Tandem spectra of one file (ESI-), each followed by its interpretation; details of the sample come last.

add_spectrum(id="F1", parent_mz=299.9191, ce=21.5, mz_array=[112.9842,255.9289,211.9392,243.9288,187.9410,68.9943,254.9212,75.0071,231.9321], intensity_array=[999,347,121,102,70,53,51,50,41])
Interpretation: Reads as inorganic or metal-containing ion. Observed at 28.1 min.

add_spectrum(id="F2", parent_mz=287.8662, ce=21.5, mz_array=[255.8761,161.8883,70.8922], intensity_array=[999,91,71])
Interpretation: Reads as inorganic or metal-containing ion. A better scan would help confirm this. Observed at 28.1 min.

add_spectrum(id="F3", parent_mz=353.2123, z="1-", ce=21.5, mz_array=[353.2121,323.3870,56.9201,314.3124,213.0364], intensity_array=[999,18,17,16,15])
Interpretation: Tentative composition C23H29O3-. A better scan would help confirm this. Observed at 28.1 min.

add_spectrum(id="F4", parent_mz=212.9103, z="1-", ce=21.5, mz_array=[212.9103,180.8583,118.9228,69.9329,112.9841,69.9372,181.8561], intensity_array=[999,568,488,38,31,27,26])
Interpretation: Reads as inorganic or metal-containing ion. Observed at 28.2 min.

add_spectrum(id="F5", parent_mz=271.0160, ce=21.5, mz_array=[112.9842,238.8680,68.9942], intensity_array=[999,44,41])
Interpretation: Reads as inorganic or metal-containing ion. Observed at 28.2 min.

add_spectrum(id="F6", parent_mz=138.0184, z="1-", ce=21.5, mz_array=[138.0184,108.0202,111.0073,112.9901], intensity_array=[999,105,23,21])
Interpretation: Reads as inorganic or metal-containing ion. A better scan would help confirm this. Observed at 28.2 min.

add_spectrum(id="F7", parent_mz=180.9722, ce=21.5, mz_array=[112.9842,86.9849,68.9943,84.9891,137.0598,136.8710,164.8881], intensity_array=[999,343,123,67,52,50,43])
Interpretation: Reads as inorganic or metal-containing ion. Observed at 28.2 min.

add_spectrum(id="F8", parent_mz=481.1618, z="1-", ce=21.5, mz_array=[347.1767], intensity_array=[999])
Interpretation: Ranked ion formulas (unconfirmed): C25H25N2O8- (score 0.69, explains 71%). The first would be C25H26N2O8 as [M-H]-. Observed at 28.2 min.

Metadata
Source: Solanum lycopersicum
Instrument: Thermo Q Exactive Plus Orbitrap
Sample: treatment: hypoxia (48 h waterlogging); strain: Moneymaker; method: C30 reversed phase, negative mode; material: roots; extract: isopropanol/chloroform/methanol lipid extraction; chromatography: Reversed phase; Thermo Accucore C30 (150 x 2.1mm,2.6um)
Title: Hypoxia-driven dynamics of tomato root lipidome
